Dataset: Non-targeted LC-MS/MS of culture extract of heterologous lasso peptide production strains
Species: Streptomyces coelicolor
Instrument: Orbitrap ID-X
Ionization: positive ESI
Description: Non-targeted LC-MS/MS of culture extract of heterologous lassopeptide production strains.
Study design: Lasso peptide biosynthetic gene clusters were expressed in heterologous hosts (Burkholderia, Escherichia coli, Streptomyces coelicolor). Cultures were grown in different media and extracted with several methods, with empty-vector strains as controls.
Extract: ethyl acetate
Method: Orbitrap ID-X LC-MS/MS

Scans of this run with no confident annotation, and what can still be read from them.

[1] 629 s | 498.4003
small (0-5%): 239.1491 [C10H23O6+]; 87.0439; 221.1385; 195.1227
medium (5-25%): 177.1122 [C8H17O4+]; 283.1756 [C12H27O7+]
large (25-100%): 89.0596 [C4H9O2+]; 133.0859 [C6H13O3+]; 327.2013 [C14H31O8+ loss of C11H25N]
Assignment: Tentatively CCCCCCCCCCCOCCOCCOCCOCCOCCOCCOCCO or a related isomer (C25H52O8, [M+NH4]+). Likely class: Organooxygen compounds.
Possible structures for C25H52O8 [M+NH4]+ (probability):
  53% CCCCCCCCCCCOCCOCCOCCOCCOCCOCCOCCO
  47% not listed

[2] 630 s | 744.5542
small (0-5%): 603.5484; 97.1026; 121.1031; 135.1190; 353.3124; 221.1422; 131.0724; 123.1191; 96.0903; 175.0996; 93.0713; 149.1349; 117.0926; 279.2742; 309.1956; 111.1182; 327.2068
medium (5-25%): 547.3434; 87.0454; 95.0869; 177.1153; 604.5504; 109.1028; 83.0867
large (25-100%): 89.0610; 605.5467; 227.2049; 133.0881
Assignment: Ion formula probably C41H79NO8P+. A better scan would help confirm this.

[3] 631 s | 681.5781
small (0-5%): 228.1224 [C11H18NO4+]; 425.3381 [C24H45N2O4+]; 255.2313; 89.0590; 95.0847; 422.3259; 81.0692; 105.0695; 115.0856; 245.1502; 112.0749; 133.0849; 381.3476; 497.3940; 664.5524; 83.0853
medium (5-25%): 408.3111 [C24H42NO4+]; 663.5676 [C40H75N2O5+ loss of H2O]; 412.3057 [C23H42NO5+]; 429.3322 [C23H45N2O5+]; 130.0855 [C6H12NO2+]; 411.3217 [C23H43N2O4+]; 426.3216 [C24H44NO5+]; 443.3470 [C24H47N2O5+]
large (25-100%): 681.5767 [C40H77N2O6+ precursor]; 84.0801 [C5H10N+]; 129.1014 [C6H13N2O+]; 394.2951 [C23H40NO4+]
Assignment: Ion C40H77N2O6+, likely [M+H]+ of C40H76N2O6; structure open.

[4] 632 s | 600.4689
small (0-5%): 371.2280; 327.2019; 221.1384; 283.1751; 600.4753; 85.1011; 131.0699; 117.0907; 265.1649; 239.1491
medium (5-25%): 177.1122 [C8H17O4+]; 87.0439 [C4H7O2+]
large (25-100%): 89.0595 [C4H9O2+]; 133.0858 [C6H13O3+]; 415.2542 [C18H39O10+ loss of C12H27N]
Assignment: Likely Polidocanol, CCCCCCCCCCCCOCCOCCOCCOCCOCCOCCOCCOCCOCCO or a close isomer (C30H62O10, [M+NH4]+). Likely class: Organooxygen compounds.
Possible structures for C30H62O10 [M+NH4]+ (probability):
  86% Polidocanol, CCCCCCCCCCCCOCCOCCOCCOCCOCCOCCOCCOCCOCCO
  14% not listed

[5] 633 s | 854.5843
small (0-5%): 370.7621; 309.1906 [C14H29O7+]
medium (5-25%): 121.0648 [C8H9O+]; 177.1126 [C8H17O4+]; 131.0703 [C6H11O3+]; 175.0963 [C8H15O4+]; 147.0803 [C10H11O+]; 837.5541 [C43H81O15+ loss of NH3]; 335.2586 [C21H35O3+]; 165.0915 [C10H13O2+]; 149.0962 [C10H13O+]; 273.2235; 317.2475 [C21H33O2+]; 209.1178 [C12H17O3+]; 211.1332 [C12H19O3+]; 163.1117 [C11H15O+]; 135.0807 [C9H11O+]; 265.1666; 221.1385 [C10H21O5+]; 117.0907 [C6H13O2+]; 279.1611; 291.2677 [C20H35O+]; 255.1601; 247.2317
large (25-100%): 133.0860 [C6H13O3+]; 291.2331; 247.2065; 854.5877 [C43H84NO15+ precursor]
Assignment: Tentatively CCCCCCCCCc1ccc(OCCOCCOCCOCCOCCOCCOCCOCCOCCOCCOCCOCCOCCOCCO)cc1 or a related isomer (C43H80O15, [M+NH4]+). Likely class: Phenol ethers.
Possible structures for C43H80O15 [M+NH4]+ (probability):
  23% CCCCCCCCCc1ccc(OCCOCCOCCOCCOCCOCCOCCOCCOCCOCCOCCOCCOCCOCCO)cc1
  4% CCC(C)CCC(CC)c1ccc(OCCOCCOCCOCCOCCOCCOCCOCCOCCOCCOCCOCCOCCOCCO)cc1
  3% CCCCCCC(C)(C)c1ccc(OCCOCCOCCOCCOCCOCCOCCOCCOCCOCCOCCOCCOCCOCCO)cc1
  70% not listed

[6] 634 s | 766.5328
small (0-5%): 317.2474 [C21H33O2+]
medium (5-25%): 177.1121 [C8H17O4+]; 121.0646 [C8H9O+]; 749.5023 [C39H73O13+ loss of NH3]; 147.0803 [C10H11O+]; 131.0701 [C6H11O3+]; 723.4921; 335.2581 [C21H35O3+]; 165.0909 [C10H13O2+]; 175.0963 [C8H15O4+]; 149.0960 [C10H13O+]; 273.2214 [C19H29O+]; 85.1010 [C6H13+]; 163.1115 [C11H15O+]; 221.1385 [C10H21O5+]; 211.1330 [C12H19O3+]; 135.0802 [C9H11O+]; 191.1070 [C12H15O2+]
large (25-100%): 89.0595 [C4H9O2+]; 133.0858 [C6H13O3+]; 291.2324 [C19H31O2+]; 164.0083; 766.5311 [C39H76NO13+ precursor]; 247.2059 [C17H27O+]; 87.0439 [C4H7O2+]; 120.9659; 603.5344; 625.5164
Assignment: Tentatively CCCCCCCCCc1ccc(OCCOCCOCCOCCOCCOCCOCCOCCOCCOCCOCCOCCO)cc1 or a related isomer (C39H72O13, [M+NH4]+). A better scan would help confirm this.
Possible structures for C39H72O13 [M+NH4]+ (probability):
  26% CCCCCCCCCc1ccc(OCCOCCOCCOCCOCCOCCOCCOCCOCCOCCOCCOCCO)cc1
  3% CCCCCCC(C)(C)c1ccc(OCCOCCOCCOCCOCCOCCOCCOCCOCCOCCOCCOCCO)cc1
  71% not listed

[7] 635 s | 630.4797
small (0-5%): 415.2584; 117.0917 [C6H13O2+]; 221.1405; 131.0710; 243.2333; 90.0634; 416.2617; 225.1296; 134.0901; 283.1779; 371.2328; 239.1510; 417.2639; 175.0973; 327.2030; 613.4540; 630.4792 [C31H68NO11+ precursor]; 309.1940; 265.1661; 251.1458; 97.1016
medium (5-25%): 177.1135; 87.0445 [C4H7O2+]; 459.2851; 85.1016 [C6H13+]
large (25-100%): 89.0601 [C4H9O2+]; 133.0868 [C6H13O3+]; 105.0704 [C8H9+]
Assignment: Tentatively CCCCCCCCCCCOCCOCCOCCOCCOCCOCCOCCOCCOCCOCCO or a related isomer (C31H64O11, [M+NH4]+). Likely class: Organooxygen compounds. A better scan would help confirm this.
Possible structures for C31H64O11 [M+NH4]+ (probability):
  55% CCCCCCCCCCCOCCOCCOCCOCCOCCOCCOCCOCCOCCOCCO
  45% not listed

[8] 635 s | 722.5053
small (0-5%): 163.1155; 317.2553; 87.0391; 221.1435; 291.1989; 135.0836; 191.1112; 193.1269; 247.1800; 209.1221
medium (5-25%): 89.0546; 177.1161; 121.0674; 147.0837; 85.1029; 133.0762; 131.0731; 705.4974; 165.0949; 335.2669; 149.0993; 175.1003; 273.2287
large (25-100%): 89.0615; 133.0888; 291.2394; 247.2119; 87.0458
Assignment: Composition C37H72NO12+; not identified further. A better scan would help confirm this.

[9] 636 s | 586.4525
small (0-5%): 117.0908; 221.1387; 373.2323; 283.1769; 90.0630; 134.0892; 243.2327; 569.4280; 225.1286; 239.1494; 372.2328; 195.1231; 327.2011; 131.0708; 265.1656; 251.1441; 131.0852; 83.0855; 287.2593; 586.4561 [C29H64NO10+ precursor]
medium (5-25%): 177.1125 [C8H17O4+]; 415.2559; 87.0439 [C4H7O2+]; 371.2297; 85.1011 [C6H13+]
large (25-100%): 89.0596 [C4H9O2+]; 133.0860 [C6H13O3+]; 105.0698 [C8H9+]
Assignment: Tentatively CCCCCCCCCCCOCCOCCOCCOCCOCCOCCOCCOCCOCCO or a related isomer (C29H60O10, [M+NH4]+). Likely class: Organooxygen compounds.
Possible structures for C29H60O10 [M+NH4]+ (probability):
  68% CCCCCCCCCCCOCCOCCOCCOCCOCCOCCOCCOCCOCCO
  32% not listed

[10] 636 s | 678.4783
small (0-5%): 147.1130; 95.0854 [C7H11+]; 149.0961 [C10H13O+]; 564.5071; 336.2630; 148.0839; 399.3592
medium (5-25%): 292.2364; 291.2330; 87.0439 [C4H7O2+]; 129.1022; 538.4926; 247.2065; 130.0864; 90.0630; 638.3867; 177.1125 [C8H17O4+]; 121.0648 [C8H9O+]; 248.2097; 134.0894; 85.1010 [C6H13+]; 147.0804 [C10H11O+]; 165.0910 [C10H13O2+]; 662.4597; 131.0703 [C6H11O3+]
large (25-100%): 89.0596 [C4H9O2+]; 133.0860 [C6H13O3+]; 84.0807
Assignment: Composition C35H68NO11+; not identified further. A better scan would help confirm this.

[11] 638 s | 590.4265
small (0-5%): 131.0703 [C6H11O3+]; 163.1116 [C11H15O+]; 273.2213; 191.1068; 175.0964; 135.0801; 93.0699; 235.1332; 289.2526; 317.2477; 221.1383
medium (5-25%): 165.0910 [C10H13O2+]; 87.0440 [C4H7O2+]; 177.1121; 147.0804 [C10H11O+]; 85.1011 [C6H13+]; 447.2583 [C22H39O9+ loss of C9H21N]; 573.3977 [C31H57O9+ loss of NH3]; 335.2578; 149.0961 [C10H13O+]; 209.1171 [C12H17O3+]; 119.0854 [C9H11+]; 590.4252 [C31H60NO9+ precursor]
large (25-100%): 89.0596; 133.0858; 291.2321 [C19H31O2+]; 247.2057 [C17H27O+]; 121.0647 [C8H9O+]
Assignment: Tentatively CCCCCCCCCc1ccc(OCCOCCOCCOCCOCCOCCOCCOCCO)cc1 or a related isomer (C31H56O9, [M+NH4]+). Likely class: Phenol ethers.
Possible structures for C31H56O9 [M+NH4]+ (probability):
  30% CCCCCCCCCc1ccc(OCCOCCOCCOCCOCCOCCOCCOCCO)cc1
  20% CCCCCCC(C)(C)c1ccc(OCCOCCOCCOCCOCCOCCOCCOCCO)cc1
  50% not listed

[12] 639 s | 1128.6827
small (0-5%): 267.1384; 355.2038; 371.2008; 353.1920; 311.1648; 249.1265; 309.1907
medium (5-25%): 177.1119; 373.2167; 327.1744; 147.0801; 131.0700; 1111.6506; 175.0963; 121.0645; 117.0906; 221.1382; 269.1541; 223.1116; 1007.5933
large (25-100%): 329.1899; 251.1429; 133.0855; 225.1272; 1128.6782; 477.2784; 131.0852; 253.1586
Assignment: By mass alone: 133.0855 C6H13O3+, 131.0852 C10H11+, 131.0700 C6H11O3+, 121.0645 C8H9O+, 117.0906 C6H13O2+. Commonly read as 133.0855 (polyethylene glycol unit), though other structures fit. Formula: undetermined. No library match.

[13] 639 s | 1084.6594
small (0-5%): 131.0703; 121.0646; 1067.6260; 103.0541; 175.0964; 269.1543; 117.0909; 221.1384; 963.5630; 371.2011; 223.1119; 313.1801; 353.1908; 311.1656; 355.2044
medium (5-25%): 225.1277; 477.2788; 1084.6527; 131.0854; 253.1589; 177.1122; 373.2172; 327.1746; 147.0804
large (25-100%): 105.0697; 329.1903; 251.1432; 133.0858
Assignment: By mass alone: 133.0858 C6H13O3+, 131.0854 C10H11+, 105.0697 C8H9+. Commonly read as 133.0858 (polyethylene glycol unit), though other structures fit. Formula: undetermined. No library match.

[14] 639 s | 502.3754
small (0-5%): 271.1544 [C14H23O5+]; 315.1806 [C16H27O6+ loss of C11H25NO]; 163.1120; 335.2585; 277.1627; 502.3748 [C27H52NO7+ precursor]; 191.1069; 167.1072; 235.1328; 273.2217
medium (5-25%): 71.0856 [C5H11+]; 147.0806 [C10H11O+]; 209.1176 [C12H17O3+]; 295.1730; 85.1012 [C6H13+]; 485.3466 [C27H49O7+ loss of NH3]; 177.1124; 135.0806 [C9H11O+]; 87.0441 [C4H7O2+]; 149.0963 [C10H13O+]; 93.0700 [C7H9+]
large (25-100%): 89.0598; 133.0861; 121.0649 [C8H9O+]; 165.0912 [C10H13O2+]; 359.2065 [C18H31O7+ loss of C9H21N]; 291.2325; 247.2061 [C17H27O+]
Assignment: Tentatively CCCCCCCCCc1ccc(OCCOCCOCCOCCOCCOCCO)cc1 or a related isomer (C27H48O7, [M+NH4]+). Likely class: Benzene and substituted derivatives.
Possible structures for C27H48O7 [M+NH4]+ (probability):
  21% CCCCCCC(C)(C)c1ccc(OCCOCCOCCOCCOCCOCCO)cc1
  14% CCCCCCCCCc1ccc(OCCOCCOCCOCCOCCOCCO)cc1
  65% not listed

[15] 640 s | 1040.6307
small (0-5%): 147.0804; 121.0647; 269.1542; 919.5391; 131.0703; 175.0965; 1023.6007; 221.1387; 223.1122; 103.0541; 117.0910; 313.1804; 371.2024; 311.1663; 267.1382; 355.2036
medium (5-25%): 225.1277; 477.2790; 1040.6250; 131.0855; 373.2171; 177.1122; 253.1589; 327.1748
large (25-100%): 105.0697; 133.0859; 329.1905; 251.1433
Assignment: By mass alone: 133.0859 C6H13O3+, 131.0855 C10H11+, 105.0697 C8H9+. Commonly read as 133.0859 (polyethylene glycol unit), though other structures fit. Formula: undetermined. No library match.
